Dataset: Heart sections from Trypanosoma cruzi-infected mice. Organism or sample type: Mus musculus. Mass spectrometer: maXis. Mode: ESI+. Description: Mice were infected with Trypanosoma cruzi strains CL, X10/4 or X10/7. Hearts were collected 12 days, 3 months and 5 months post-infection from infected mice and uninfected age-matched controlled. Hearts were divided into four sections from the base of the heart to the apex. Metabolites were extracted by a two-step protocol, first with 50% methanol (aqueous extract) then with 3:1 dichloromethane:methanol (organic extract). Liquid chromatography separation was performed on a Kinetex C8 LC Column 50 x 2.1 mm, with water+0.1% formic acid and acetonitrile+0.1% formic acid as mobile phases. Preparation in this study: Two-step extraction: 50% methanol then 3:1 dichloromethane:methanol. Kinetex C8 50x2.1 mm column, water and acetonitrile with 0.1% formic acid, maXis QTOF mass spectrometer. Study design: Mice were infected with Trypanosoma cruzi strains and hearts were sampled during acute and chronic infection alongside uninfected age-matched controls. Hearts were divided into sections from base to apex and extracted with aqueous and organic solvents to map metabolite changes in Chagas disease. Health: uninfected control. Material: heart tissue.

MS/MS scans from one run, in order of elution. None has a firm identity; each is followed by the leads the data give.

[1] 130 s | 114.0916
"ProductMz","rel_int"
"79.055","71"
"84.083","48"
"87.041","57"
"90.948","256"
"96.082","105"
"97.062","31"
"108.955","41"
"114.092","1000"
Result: Composition C6H12NO+; not identified further. This scan alone may not settle the call.

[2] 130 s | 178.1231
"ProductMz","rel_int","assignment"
"79.053","70","C6H7+ (loss of C5H9NO)"
"81.035","55",""
"83.048","43","C5H7O+ (loss of C6H9N)"
"90.947","77",""
"91.055","1000","C7H7+ (loss of C4H9NO)"
"92.059","120",""
"104.988","40",""
"105.071","47","C8H9+ (loss of C3H7NO)"
"115.978","45",""
"119.048","489","C8H7O+ (loss of C3H9N)"
"120.053","57",""
"123.097","75",""
"125.960","70",""
"127.004","42",""
"131.082","52",""
"134.973","63",""
"137.060","45",""
"154.998","43",""
"163.039","40",""
"178.124","524","precursor"
Result: Composition C11H16NO+; not identified further. This scan alone may not settle the call.

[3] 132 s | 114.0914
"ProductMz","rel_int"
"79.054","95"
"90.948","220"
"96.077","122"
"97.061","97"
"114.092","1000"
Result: Composition C6H12NO+; not identified further. This scan alone may not settle the call.

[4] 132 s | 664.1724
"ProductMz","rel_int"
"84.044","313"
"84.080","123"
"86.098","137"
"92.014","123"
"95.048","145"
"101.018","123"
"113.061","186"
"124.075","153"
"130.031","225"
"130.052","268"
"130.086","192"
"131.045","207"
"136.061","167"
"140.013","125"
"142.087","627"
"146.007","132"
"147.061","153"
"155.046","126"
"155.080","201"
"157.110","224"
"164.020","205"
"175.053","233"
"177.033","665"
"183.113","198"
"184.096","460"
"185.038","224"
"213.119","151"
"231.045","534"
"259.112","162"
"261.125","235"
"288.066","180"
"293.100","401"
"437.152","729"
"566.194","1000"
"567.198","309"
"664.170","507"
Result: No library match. Formula: undetermined. Losses from the precursor: H3PO4 to 566.194. Small ions: 142.087 C7H12NO2+, 113.061 C6H9O2+, 84.080 C5H10N+.

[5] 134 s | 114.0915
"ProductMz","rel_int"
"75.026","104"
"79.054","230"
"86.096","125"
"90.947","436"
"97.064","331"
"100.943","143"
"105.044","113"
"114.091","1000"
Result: Composition C6H12NO+; not identified further. This scan alone may not settle the call.

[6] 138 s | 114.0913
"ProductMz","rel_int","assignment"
"79.053","412","C6H7+ (loss of H2O + NH3)"
"86.058","79",""
"90.950","120",""
"92.965","129",""
"93.009","38",""
"96.082","113","C6H10N+ (loss of H2O)"
"114.090","1000","precursor"
Result: Composition C6H12NO+; not identified further. This scan alone may not settle the call.
Chance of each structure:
  Leucine, CC(C)CC(N)C(=O)O as [M+H-H2O]+, p=0.30
  1-amino-3-cycloprop-2-en-1-ylpropan-2-ol, NCC(O)CC1C=C1 as [M+H]+, p=0.05
  none of these, p=0.65

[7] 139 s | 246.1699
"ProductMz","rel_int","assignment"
"81.035","96",""
"85.029","1000","C4H5O2+ (loss of C8H19NO2)"
"86.097","49","C5H12N+ (loss of C7H12O4)"
"93.072","73",""
"103.052","115",""
"105.044","52",""
"107.047","44",""
"107.084","42","C8H11+ (loss of C4H13NO4)"
"116.955","41",""
"117.072","45",""
"123.040","64",""
"123.056","50",""
"131.048","51","C9H7O+ (loss of C3H17NO3)"
"131.076","42",""
"135.045","69","C8H7O2+ (loss of C4H17NO2)"
"139.127","43",""
"148.092","45",""
"156.990","46",""
"175.075","84",""
"187.097","79","C9H15O4+ (loss of C3H9N)"
"188.039","42",""
"246.171","174","precursor"
Result: Ion formula probably C12H24NO4+.

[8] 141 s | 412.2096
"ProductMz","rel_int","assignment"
"84.043","49","C4H6NO+"
"86.096","595","C5H12N+"
"87.099","45",""
"95.087","47",""
"98.983","102","H4O4P+"
"104.107","369","C5H14NO+"
"109.101","47","C8H13+"
"125.000","687","C2H6O4P+"
"166.063","44","C5H13NO3P+"
"184.073","1000","C5H15NO4P+"
"185.076","54",""
"229.144","43","C12H21O4+ (loss of C5H14NO4P)"
"412.209","136","precursor"
Result: A weak lead: LPC 9:1;O, C17H34NO8P, [M+H]+.

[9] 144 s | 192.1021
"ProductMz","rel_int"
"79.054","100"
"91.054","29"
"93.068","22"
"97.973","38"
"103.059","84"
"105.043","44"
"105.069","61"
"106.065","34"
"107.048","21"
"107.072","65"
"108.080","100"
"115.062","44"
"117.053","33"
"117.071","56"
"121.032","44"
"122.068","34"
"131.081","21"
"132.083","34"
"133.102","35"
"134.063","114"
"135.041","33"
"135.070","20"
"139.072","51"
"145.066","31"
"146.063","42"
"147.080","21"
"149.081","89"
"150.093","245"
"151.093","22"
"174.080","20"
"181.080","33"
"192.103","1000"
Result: Composition C11H14NO2+; not identified further.

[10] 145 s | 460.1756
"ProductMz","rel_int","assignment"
"76.022","374","C2H6NS+"
"77.038","102","C6H5+"
"79.055","381","C6H7+"
"81.032","160",""
"83.061","195","C4H7N2+"
"84.044","1000","C4H6NO+"
"85.041","212",""
"86.096","284","C5H12N+"
"91.057","260","C4H11S+"
"93.069","266","C7H9+"
"94.066","90","C6H8N+"
"95.048","112","C6H7O+"
"97.065","155","C6H9O+"
"107.050","194","C7H7O+"
"107.087","313",""
"112.020","90","C5H6NS+"
"115.041","118",""
"116.016","141","C4H6NOS+"
"129.002","98","CH5O7+"
"129.066","126","C5H9N2O2+"
"130.051","320","C5H8NO3+"
"135.081","139","C9H11O+"
"140.016","99","C6H6NOS+"
"159.024","128",""
"160.007","94","C5H6NO3S+"
"162.024","230",""
"169.063","92","C4H13N2O3S+"
"170.026","104","C7H8NO2S+"
"177.032","556",""
"179.048","262",""
"184.076","161",""
"185.041","114",""
"185.074","102","C8H13N2OS+"
"331.138","94","C15H23O8+ (loss of C4H7N3S)"
"385.155","94",""
"460.177","345","precursor"
Result: Ion formula probably C19H30N3O8S+.
Chance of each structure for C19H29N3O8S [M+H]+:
  CCC=CC=CC(CC(=O)O)SCC(NC(=O)CCC(N)C(=O)O)C(=O)NCC(=O)O (in silico), p=0.10
  none of these, p=0.90

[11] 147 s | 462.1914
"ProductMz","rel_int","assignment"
"75.014","98",""
"76.021","744","C2H6NS+"
"79.053","101","C6H7+"
"81.070","98","C6H9+"
"83.059","132","C4H7N2+"
"84.044","1000","C4H6NO+"
"85.040","711","C3H5N2O+"
"86.095","142","C5H12N+"
"92.016","211","C2H6NOS+"
"95.086","394","C7H11+"
"104.106","103","C5H14NO+"
"109.100","123","C8H13+"
"116.016","166","C4H6NOS+"
"120.086","72",""
"129.066","88","C5H9N2O2+"
"130.050","463","C5H8NO3+"
"131.044","236","C4H7N2O3+"
"137.096","74","C9H13O+"
"142.033","310",""
"144.013","111","CH6NO7+"
"162.026","101",""
"169.069","82","C9H13OS+"
"177.033","596",""
"177.115","69",""
"178.037","105",""
"179.050","173",""
"181.059","78","C8H9N2O3+"
"184.074","130","C4H14N3O3S+"
"185.035","73",""
"230.121","85","C11H20NO2S+"
"231.045","76",""
"289.049","129","C10H13N2O6S+ (loss of C9H19NO2)"
"333.153","78","C15H25O8+ (loss of C4H7N3S)"
"334.149","79",""
"387.159","69","C17H27N2O6S+ (loss of C2H5NO2)"
"462.192","531","precursor"
Result: Ion C19H32N3O8S+, likely [M+H]+ of C19H31N3O8S; structure open. Likely class: Carboxylic acids and derivatives.
Chance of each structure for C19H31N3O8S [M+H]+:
  CCCCCC1OC(=O)CC1SCC(NC(=O)CCC(N)C(=O)O)C(=O)NCC(=O)O (in silico), p=0.08
  CCCCC=CC(CC(=O)O)SCC(NC(=O)CCC(N)C(=O)O)C(=O)NCC(=O)O (in silico), p=0.03
  none of these, p=0.89

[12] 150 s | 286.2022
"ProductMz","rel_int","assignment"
"81.034","165","C5H5O+"
"85.028","1000","C4H5O2+"
"91.055","129","C7H7+ (loss of C8H21NO4)"
"95.050","42","C6H7O+ (loss of C9H21NO3)"
"95.086","48","C7H11+ (loss of C8H17NO4)"
"104.053","66",""
"105.047","51",""
"105.068","58",""
"107.047","57",""
"115.037","52","C5H7O3+ (loss of C10H21NO)"
"117.071","76","C9H9+ (loss of C6H19NO4)"
"121.065","51","C8H9O+ (loss of C7H19NO3)"
"121.097","40",""
"122.061","57","C7H8NO+ (loss of C8H20O3)"
"126.134","55",""
"132.056","43",""
"132.090","40",""
"135.044","40","C8H7O2+ (loss of C7H21NO2)"
"144.100","45",""
"160.133","45","C8H18NO2+ (loss of C7H10O2)"
"170.061","46",""
"175.089","55",""
"175.112","57","C12H15O+ (loss of C3H13NO3)"
"186.052","49",""
"227.125","52",""
"268.154","51",""
"286.201","183","precursor"
Result: Ion formula probably C15H28NO4+.

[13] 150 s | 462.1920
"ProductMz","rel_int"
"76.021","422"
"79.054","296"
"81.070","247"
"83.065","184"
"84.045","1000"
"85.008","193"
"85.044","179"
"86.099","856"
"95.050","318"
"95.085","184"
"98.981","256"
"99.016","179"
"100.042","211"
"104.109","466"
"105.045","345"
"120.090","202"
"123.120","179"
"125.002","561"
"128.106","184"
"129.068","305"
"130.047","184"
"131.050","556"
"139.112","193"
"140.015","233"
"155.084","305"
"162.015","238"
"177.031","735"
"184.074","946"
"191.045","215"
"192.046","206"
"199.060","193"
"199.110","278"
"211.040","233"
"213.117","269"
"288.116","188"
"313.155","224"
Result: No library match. Formula: undetermined. Small ions: 95.085 C7H11+, 95.050 C6H7O+, 84.045 C4H6NO+. Possible markers: 84.045 (glutamate or glutamine fragment).

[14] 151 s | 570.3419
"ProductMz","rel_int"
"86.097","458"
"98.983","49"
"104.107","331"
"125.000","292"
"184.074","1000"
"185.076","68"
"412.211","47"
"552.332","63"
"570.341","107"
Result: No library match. Candidate ion formulas, none certain: C26H53NO10P+ (88% of fragment height). Small ions: 104.107 C5H14NO+, 86.097 C5H12N+. Possible markers: 104.107 (choline).

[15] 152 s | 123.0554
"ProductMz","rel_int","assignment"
"80.050","874","C5H6N+ (loss of HNCO)"
"96.042","157",""
"106.030","157","C6H4NO+ (loss of NH3)"
"123.054","1000","precursor"
Result: [M+H]+ of C6H6N2O, probably Nicotinamide, NC(=O)c1cccnc1. Likely class: Pyridines and derivatives.
Chance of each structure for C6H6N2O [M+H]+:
  Nicotinamide, NC(=O)c1cccnc1, p=0.89
  none of these, p=0.11

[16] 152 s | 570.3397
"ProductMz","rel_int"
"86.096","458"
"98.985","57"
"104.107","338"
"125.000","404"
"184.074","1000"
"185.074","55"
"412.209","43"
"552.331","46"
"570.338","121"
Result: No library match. Candidate ion formulas, none certain: C26H53NO10P+ (98% of fragment height); C31H49NNaO7+ (92% of fragment height). Top candidate: [M+H]+ of C26H52NO10P. Assuming C26H53NO10P+: fragment formulas: 552.331 C26H51NO9P+, 412.209 C17H35NO8P+, 125.000 C2H6O4P+, 104.107 C5H14NO+, 98.985 H4O4P+, 86.096 C5H12N+.
